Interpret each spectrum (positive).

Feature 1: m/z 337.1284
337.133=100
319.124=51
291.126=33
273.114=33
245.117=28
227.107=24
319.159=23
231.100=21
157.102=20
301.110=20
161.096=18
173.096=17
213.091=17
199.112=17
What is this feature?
Losses from the precursor: C6H8O6 to 161.096. Small ions: 157.102 C12H13+. No confident formula. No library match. Elutes at 289 s.

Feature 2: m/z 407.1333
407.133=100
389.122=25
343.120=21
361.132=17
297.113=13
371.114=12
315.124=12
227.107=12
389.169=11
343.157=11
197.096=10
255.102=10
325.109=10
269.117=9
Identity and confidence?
Losses from the precursor: H2O to 389.122. No confident formula. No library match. Elutes at 290 s.

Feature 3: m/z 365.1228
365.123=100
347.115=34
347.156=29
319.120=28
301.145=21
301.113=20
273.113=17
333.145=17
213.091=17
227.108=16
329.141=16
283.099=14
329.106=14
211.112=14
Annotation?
Best ion formula, uncertain: C18H21O8+. (p = 0.85). Elutes at 290 s.

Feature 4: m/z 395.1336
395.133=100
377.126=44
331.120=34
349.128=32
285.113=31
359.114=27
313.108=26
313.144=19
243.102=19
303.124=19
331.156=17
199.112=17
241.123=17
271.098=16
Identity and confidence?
Losses from the precursor: CH2O2 to 349.128. C19H23O9+; most likely C19H22O9 as [M+H]+. No structure assigned. (p = 0.86). Elutes at 292 s.

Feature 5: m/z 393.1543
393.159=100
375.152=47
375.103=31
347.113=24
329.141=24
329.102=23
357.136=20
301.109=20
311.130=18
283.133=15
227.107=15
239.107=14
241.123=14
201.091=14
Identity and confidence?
Losses from the precursor: C2H6O to 347.113. No confident formula. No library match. Elutes at 292 s.

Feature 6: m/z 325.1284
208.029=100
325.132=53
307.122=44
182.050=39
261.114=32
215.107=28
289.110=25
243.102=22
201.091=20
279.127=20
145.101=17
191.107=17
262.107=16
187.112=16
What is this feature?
Small ions: 145.101 C11H13+. No confident formula. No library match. Elutes at 293 s.

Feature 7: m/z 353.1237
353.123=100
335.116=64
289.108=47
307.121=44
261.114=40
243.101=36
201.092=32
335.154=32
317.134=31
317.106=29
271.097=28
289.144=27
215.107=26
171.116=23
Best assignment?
Losses from the precursor: CH2O2 + H2O to 289.108. C17H21O8+; most likely C17H20O8 as [M+H]+. No structure assigned. (p = 0.84). Elutes at 295 s.

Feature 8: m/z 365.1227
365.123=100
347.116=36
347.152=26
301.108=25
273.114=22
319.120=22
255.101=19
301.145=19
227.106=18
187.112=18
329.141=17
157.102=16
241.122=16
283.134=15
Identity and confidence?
Best ion formula, uncertain: C18H21O8+. (p = 0.85). Elutes at 297 s.

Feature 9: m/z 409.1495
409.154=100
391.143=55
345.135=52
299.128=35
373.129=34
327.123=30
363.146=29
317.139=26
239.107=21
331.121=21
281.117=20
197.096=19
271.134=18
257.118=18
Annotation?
Losses from the precursor: 2 H2O to 373.129. No confident formula. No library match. Elutes at 299 s.

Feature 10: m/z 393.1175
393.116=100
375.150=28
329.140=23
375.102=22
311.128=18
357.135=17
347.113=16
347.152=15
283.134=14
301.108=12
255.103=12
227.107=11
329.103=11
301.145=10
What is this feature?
No confident formula. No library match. Elutes at 299 s.

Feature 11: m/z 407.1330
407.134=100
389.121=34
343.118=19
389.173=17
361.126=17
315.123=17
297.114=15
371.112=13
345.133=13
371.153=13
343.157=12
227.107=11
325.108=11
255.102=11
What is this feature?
Probably not a sample metabolite as such: calcium adduct ion, CaC18H27N2O4S+. (p = 0.73). Elutes at 301 s.

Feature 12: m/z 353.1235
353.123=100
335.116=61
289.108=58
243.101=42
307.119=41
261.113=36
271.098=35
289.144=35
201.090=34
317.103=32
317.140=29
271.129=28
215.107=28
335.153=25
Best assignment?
Losses from the precursor: 2 H2O to 317.103, CH2O2 to 307.119, CH2O2 + H2O to 289.108. Best ion formula, uncertain: C17H21O8+. (p = 0.60). Elutes at 301 s.

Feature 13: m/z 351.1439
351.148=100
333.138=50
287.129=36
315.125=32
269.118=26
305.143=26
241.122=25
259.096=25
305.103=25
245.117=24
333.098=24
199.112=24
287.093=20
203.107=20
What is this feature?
Losses from the precursor: C2H6O to 305.103. No confident formula. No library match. Elutes at 301 s.

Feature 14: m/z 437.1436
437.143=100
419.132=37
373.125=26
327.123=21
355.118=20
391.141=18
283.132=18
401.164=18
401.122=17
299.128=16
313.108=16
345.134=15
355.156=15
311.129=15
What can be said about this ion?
Likely metal adduct ion. (p = 0.80). Elutes at 302 s.

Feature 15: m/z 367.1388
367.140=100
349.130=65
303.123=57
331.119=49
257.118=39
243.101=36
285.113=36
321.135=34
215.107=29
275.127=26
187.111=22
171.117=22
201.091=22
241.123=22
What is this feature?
Losses from the precursor: 2 H2O to 331.119, CH2O2 + H2O to 303.123. C18H23O8+; most likely C18H22O8 as [M+H]+. No structure assigned. (p = 0.94). Elutes at 302 s.

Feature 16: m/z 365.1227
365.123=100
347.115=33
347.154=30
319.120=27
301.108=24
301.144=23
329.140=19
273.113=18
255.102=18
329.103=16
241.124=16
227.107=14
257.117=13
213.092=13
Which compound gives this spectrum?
Best ion formula, uncertain: C18H21O8+. (p = 0.85). Elutes at 303 s.

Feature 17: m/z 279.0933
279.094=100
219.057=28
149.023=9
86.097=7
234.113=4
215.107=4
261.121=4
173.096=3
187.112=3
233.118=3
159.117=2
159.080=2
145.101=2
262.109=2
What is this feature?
No confident formula. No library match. Elutes at 304 s.

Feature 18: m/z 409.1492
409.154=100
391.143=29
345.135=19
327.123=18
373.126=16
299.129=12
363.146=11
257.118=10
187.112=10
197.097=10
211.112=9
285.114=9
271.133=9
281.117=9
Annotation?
No confident formula. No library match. Elutes at 305 s.

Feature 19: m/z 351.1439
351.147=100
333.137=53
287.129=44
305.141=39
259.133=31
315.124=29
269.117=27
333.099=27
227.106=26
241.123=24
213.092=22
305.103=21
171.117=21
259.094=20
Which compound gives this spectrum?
Losses from the precursor: C2H6O to 305.103, CH2O2 + H2O to 287.129. Small ions: 171.117 C13H15+. No confident formula. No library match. Elutes at 307 s.

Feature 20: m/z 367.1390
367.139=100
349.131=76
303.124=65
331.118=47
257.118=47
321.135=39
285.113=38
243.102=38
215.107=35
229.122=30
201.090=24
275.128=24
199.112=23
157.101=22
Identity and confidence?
Losses from the precursor: 2 H2O to 331.118, CH2O2 + H2O to 303.124. C18H23O8+; most likely C18H22O8 as [M+H]+. No structure assigned. (p = 0.87). Elutes at 308 s.

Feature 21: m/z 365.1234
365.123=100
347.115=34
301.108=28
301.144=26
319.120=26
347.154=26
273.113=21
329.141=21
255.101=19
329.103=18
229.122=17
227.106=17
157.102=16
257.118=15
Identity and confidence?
Losses from the precursor: 2 H2O to 329.103, CH2O2 + H2O to 301.108. Best ion formula, uncertain: C18H21O8+. (p = 0.85). Elutes at 309 s.

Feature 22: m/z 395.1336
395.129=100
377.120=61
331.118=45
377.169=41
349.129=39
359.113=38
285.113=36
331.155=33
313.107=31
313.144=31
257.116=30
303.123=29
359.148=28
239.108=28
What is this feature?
Losses from the precursor: 2 H2O to 359.113, CH2O2 to 349.129, CH2O2 + H2O to 331.118. No confident formula. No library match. Elutes at 310 s.

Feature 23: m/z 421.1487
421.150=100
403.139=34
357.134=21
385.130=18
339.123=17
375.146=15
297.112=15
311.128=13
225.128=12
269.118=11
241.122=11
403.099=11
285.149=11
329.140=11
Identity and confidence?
Losses from the precursor: H2O to 403.139. No confident formula. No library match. Elutes at 310 s.

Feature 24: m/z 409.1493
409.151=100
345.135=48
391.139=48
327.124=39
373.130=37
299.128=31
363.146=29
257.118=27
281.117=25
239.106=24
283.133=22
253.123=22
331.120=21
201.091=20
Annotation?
Losses from the precursor: H2O to 391.139. Tentatively Eurycomanone, C=C1C(O)C2(O)OCC34C(CC5C(C)=CC(=O)C(O)C5(C)C23)OC(=O)C(O)C14O or a related isomer (C20H24O9, [M+H]+). (p = 0.55). Elutes at 311 s.
Candidates for C20H24O9 [M+H]+, with the chance of each: Eurycomanone, C=C1C(O)C2(O)OCC34C(CC5C(C)=CC(=O)C(O)C5(C)C23)OC(=O)C(O)C14O, p=0.19 | CC1C(=O)OC2C(O)C34C5CC(C(C)(C)C)C36CC(=O)OC6OC4(C(=O)O5)C12O, p=0.09 | CC1=CC(=O)C(O)C2(C)C1CC1OC(=O)C(O)C3(O)C(C)C4(O)C(=O)OCC13C42, p=0.07 | something else, p=0.65

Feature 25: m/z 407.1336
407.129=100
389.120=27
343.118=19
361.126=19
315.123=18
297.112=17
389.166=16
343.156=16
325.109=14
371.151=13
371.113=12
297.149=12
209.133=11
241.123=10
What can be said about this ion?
Probably not a sample metabolite as such: calcium adduct ion, CaC18H27N2O4S+. (p = 0.73). Elutes at 312 s.

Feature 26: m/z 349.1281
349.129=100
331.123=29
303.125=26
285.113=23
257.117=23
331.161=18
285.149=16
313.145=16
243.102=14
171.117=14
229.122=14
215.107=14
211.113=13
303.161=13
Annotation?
Losses from the precursor: CH2O2 + H2O to 285.113. C18H21O7+; most likely C18H20O7 as [M+H]+. No structure assigned. (p = 0.79). Elutes at 313 s.

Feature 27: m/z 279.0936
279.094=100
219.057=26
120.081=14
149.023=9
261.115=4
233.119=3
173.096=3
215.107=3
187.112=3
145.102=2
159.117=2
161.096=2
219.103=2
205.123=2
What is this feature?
Small ions: 120.081 C8H10N+. Often a marker: 120.081 (phenylalanine immonium); isomers are possible. No confident formula. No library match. Elutes at 313 s.

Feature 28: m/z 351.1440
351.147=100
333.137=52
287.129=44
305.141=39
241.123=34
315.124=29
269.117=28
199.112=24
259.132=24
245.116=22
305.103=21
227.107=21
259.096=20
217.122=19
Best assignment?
Losses from the precursor: 2 H2O to 315.124, C2H6O to 305.103, CH2O2 + H2O to 287.129. No confident formula. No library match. Elutes at 313 s.

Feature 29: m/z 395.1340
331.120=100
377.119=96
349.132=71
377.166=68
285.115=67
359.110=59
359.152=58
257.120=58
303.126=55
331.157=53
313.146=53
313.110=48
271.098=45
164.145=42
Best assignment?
Ion formula C19H23O9+; adduct and structure open. A better scan would help confirm this. Elutes at 316 s.

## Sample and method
Source given for the study: environmental samples
Acquired on: Q Exactive
Method: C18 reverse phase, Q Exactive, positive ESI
Extract: solid phase extraction (PPL), methanol
Material: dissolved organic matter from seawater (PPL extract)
Data set: Lab ETNP 2017 and 2018
